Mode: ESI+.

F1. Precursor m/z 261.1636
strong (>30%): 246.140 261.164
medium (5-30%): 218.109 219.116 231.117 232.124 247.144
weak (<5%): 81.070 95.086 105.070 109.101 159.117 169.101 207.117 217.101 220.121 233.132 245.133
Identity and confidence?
Low-mass fragments fit 95.086 C7H11+, 81.070 C6H9+. Observed at 254 s.

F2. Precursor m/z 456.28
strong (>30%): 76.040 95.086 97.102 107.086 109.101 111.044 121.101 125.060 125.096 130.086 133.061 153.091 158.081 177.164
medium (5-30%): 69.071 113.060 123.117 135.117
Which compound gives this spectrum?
Low-mass fragments fit 130.086 C6H12NO2+, 125.096 C8H13O+, 125.060 C7H9O2+, 113.060 C6H9O2+, 111.044 C6H7O2+, 109.101 C8H13+, 107.086 C8H11+, 97.102 C7H13+, 95.086 C7H11+, 76.040 C2H6NO2+, 69.071 C5H9+. Observed at 244 s.

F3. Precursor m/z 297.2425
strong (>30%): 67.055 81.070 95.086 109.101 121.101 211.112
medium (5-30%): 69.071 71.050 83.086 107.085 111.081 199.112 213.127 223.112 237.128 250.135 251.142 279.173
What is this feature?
Low-mass fragments fit 111.081 C7H11O+, 109.101 C8H13+, 107.085 C8H11+, 95.086 C7H11+, 83.086 C6H11+, 81.070 C6H9+, 71.050 C4H7O+, 69.071 C5H9+, 67.055 C5H7+. Observed at 241 s.

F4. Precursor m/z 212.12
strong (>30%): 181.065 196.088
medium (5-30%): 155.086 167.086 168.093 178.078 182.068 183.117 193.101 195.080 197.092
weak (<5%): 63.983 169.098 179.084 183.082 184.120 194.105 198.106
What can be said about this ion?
Reads as calcium adduct ion (CaC9H20N2O+). Estimated probability 0.66. Observed at 251 s.

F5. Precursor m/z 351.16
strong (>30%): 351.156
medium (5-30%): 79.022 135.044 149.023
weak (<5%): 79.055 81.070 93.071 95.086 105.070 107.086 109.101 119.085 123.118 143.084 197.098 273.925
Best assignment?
Low-mass fragments fit 119.085 C9H11+, 109.101 C8H13+, 107.086 C8H11+, 105.070 C8H9+, 95.086 C7H11+, 93.071 C7H9+, 81.070 C6H9+, 79.055 C6H7+. Observed at 239 s.

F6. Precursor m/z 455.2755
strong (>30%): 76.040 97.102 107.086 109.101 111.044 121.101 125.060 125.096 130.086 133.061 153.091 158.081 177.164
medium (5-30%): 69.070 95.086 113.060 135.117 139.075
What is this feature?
Low-mass fragments fit 130.086 C6H12NO2+, 125.096 C8H13O+, 125.060 C7H9O2+, 113.060 C6H9O2+, 111.044 C6H7O2+, 109.101 C8H13+, 107.086 C8H11+, 97.102 C7H13+, 95.086 C7H11+, 76.040 C2H6NO2+, 69.070 C5H9+. Observed at 244 s.

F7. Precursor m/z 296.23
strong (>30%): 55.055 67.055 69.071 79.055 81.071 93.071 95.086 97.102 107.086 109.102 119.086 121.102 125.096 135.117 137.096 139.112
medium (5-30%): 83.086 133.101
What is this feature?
Composition C18H31O3+; not identified further. What was isolated is the M+1 isotope of that ion. Estimated probability 0.98. Observed at 255 s.

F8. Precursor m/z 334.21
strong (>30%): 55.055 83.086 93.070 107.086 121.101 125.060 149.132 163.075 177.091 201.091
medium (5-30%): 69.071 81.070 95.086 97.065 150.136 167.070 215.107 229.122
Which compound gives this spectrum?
Low-mass fragments fit 149.132 C11H17+, 125.060 C7H9O2+, 107.086 C8H11+, 97.065 C6H9O+, 95.086 C7H11+, 93.070 C7H9+, 83.086 C6H11+, 81.070 C6H9+, 69.071 C5H9+, 55.055 C4H7+. Observed at 248 s.

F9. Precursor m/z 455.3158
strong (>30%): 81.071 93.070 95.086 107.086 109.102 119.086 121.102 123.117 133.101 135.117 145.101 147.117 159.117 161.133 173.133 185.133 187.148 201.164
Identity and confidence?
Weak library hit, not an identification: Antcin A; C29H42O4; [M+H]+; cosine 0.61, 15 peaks. Low-mass fragments fit 173.133 C13H17+, 161.133 C12H17+, 159.117 C12H15+, 147.117 C11H15+, 145.101 C11H13+, 119.086 C9H11+, 109.102 C8H13+, 107.086 C8H11+, 95.086 C7H11+, 93.070 C7H9+, 81.071 C6H9+. Observed at 261 s.

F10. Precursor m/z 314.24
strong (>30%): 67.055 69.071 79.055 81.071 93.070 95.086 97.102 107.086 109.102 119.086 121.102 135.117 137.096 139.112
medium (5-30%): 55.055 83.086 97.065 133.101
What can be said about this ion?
Low-mass fragments fit 109.102 C8H13+, 107.086 C8H11+, 97.102 C7H13+, 97.065 C6H9O+, 95.086 C7H11+, 93.070 C7H9+, 83.086 C6H11+, 81.071 C6H9+, 79.055 C6H7+, 69.071 C5H9+, 67.055 C5H7+, 55.055 C4H7+. Observed at 255 s.

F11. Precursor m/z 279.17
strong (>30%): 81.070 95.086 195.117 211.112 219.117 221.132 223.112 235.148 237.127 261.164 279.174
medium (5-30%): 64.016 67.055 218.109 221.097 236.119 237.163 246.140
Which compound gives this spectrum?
Low-mass fragments fit 95.086 C7H11+, 81.070 C6H9+, 67.055 C5H7+. Observed at 256 s.

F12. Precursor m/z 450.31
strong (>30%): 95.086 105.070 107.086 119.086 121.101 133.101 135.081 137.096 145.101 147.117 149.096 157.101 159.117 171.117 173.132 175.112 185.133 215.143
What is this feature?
Low-mass fragments fit 173.132 C13H17+, 171.117 C13H15+, 159.117 C12H15+, 157.101 C12H13+, 149.096 C10H13O+, 147.117 C11H15+, 145.101 C11H13+, 135.081 C9H11O+, 119.086 C9H11+, 107.086 C8H11+, 105.070 C8H9+, 95.086 C7H11+. Observed at 246 s.

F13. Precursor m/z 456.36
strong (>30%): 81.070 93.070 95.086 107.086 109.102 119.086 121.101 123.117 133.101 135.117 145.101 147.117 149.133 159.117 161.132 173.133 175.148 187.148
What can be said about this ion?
Low-mass fragments fit 173.133 C13H17+, 161.132 C12H17+, 159.117 C12H15+, 149.133 C11H17+, 147.117 C11H15+, 145.101 C11H13+, 119.086 C9H11+, 109.102 C8H13+, 107.086 C8H11+, 95.086 C7H11+, 93.070 C7H9+, 81.070 C6H9+. Observed at 246 s.

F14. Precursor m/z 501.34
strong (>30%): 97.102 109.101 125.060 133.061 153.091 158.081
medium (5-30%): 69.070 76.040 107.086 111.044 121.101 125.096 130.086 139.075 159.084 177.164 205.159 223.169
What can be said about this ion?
Low-mass fragments fit 130.086 C6H12NO2+, 125.096 C8H13O+, 125.060 C7H9O2+, 111.044 C6H7O2+, 109.101 C8H13+, 107.086 C8H11+, 97.102 C7H13+, 76.040 C2H6NO2+, 69.070 C5H9+. Observed at 244 s.

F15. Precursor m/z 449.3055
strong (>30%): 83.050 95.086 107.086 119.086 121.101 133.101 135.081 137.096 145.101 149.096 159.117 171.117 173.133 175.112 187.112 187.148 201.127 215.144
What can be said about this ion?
Low-mass fragments fit 173.133 C13H17+, 171.117 C13H15+, 159.117 C12H15+, 149.096 C10H13O+, 145.101 C11H13+, 137.096 C9H13O+, 135.081 C9H11O+, 119.086 C9H11+, 107.086 C8H11+, 95.086 C7H11+, 83.050 C5H7O+. Observed at 246 s.

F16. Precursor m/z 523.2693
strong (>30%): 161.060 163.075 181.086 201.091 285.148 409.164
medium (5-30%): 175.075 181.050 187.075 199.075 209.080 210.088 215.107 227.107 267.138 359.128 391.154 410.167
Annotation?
Not annotated. Observed at 258 s.

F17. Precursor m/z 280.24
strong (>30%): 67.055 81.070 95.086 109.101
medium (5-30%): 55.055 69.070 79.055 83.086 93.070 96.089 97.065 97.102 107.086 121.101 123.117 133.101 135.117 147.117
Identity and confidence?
Low-mass fragments fit 147.117 C11H15+, 109.101 C8H13+, 107.086 C8H11+, 97.102 C7H13+, 97.065 C6H9O+, 95.086 C7H11+, 93.070 C7H9+, 83.086 C6H11+, 81.070 C6H9+, 79.055 C6H7+, 69.070 C5H9+, 67.055 C5H7+, 55.055 C4H7+. Observed at 241 s.

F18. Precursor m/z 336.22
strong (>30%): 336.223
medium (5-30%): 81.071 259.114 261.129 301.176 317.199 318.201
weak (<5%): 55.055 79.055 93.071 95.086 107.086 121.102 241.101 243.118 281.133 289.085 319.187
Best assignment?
Low-mass fragments fit 107.086 C8H11+, 95.086 C7H11+, 81.071 C6H9+, 79.055 C6H7+. Observed at 255 s.

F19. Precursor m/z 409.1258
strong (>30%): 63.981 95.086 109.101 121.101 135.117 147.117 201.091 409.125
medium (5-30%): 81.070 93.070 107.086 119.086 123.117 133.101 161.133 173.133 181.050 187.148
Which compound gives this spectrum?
Low-mass fragments fit 173.133 C13H17+, 161.133 C12H17+, 147.117 C11H15+, 119.086 C9H11+, 109.101 C8H13+, 107.086 C8H11+, 95.086 C7H11+, 93.070 C7H9+, 81.070 C6H9+. Observed at 258 s.

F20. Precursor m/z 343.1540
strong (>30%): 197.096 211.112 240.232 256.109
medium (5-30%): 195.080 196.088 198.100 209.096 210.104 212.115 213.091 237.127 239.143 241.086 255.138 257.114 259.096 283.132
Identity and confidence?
Unassigned. Observed at 247 s.

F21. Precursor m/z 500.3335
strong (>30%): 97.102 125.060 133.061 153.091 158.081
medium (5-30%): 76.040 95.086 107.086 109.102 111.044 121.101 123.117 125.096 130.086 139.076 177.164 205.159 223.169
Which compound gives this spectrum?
Low-mass fragments fit 130.086 C6H12NO2+, 125.096 C8H13O+, 125.060 C7H9O2+, 111.044 C6H7O2+, 109.102 C8H13+, 107.086 C8H11+, 97.102 C7H13+, 95.086 C7H11+, 76.040 C2H6NO2+. Observed at 243 s.

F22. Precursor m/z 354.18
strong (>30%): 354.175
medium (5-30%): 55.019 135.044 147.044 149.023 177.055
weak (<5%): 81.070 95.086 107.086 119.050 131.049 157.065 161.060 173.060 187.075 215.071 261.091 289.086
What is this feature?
Low-mass fragments fit 95.086 C7H11+, 55.019 C3H3O+. Observed at 259 s.

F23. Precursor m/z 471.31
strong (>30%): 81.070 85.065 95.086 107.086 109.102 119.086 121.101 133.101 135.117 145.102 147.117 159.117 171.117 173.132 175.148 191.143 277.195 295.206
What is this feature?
Low-mass fragments fit 173.132 C13H17+, 171.117 C13H15+, 159.117 C12H15+, 147.117 C11H15+, 145.102 C11H13+, 119.086 C9H11+, 109.102 C8H13+, 107.086 C8H11+, 95.086 C7H11+, 85.065 C5H9O+, 81.070 C6H9+. Observed at 251 s.

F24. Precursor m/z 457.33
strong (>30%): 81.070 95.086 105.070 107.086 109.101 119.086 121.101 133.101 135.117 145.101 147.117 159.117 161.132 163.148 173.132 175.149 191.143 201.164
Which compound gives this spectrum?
Low-mass fragments fit 173.132 C13H17+, 163.148 C12H19+, 161.132 C12H17+, 159.117 C12H15+, 147.117 C11H15+, 145.101 C11H13+, 119.086 C9H11+, 109.101 C8H13+, 107.086 C8H11+, 105.070 C8H9+, 95.086 C7H11+, 81.070 C6H9+. Observed at 247 s.

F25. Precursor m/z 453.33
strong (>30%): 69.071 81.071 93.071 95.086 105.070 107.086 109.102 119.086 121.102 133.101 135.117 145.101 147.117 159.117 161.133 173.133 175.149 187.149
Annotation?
Low-mass fragments fit 173.133 C13H17+, 161.133 C12H17+, 159.117 C12H15+, 147.117 C11H15+, 145.101 C11H13+, 119.086 C9H11+, 109.102 C8H13+, 107.086 C8H11+, 105.070 C8H9+, 95.086 C7H11+, 93.071 C7H9+, 81.071 C6H9+, 69.071 C5H9+. Observed at 256 s.

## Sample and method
Source: Euphorbiaceae
Instrument: Q-Exactive Plus
Preparation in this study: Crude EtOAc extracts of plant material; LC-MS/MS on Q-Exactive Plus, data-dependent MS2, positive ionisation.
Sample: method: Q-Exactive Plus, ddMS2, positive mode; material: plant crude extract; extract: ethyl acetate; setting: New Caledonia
Data set: New Caledonian Euphorbiaceae part2
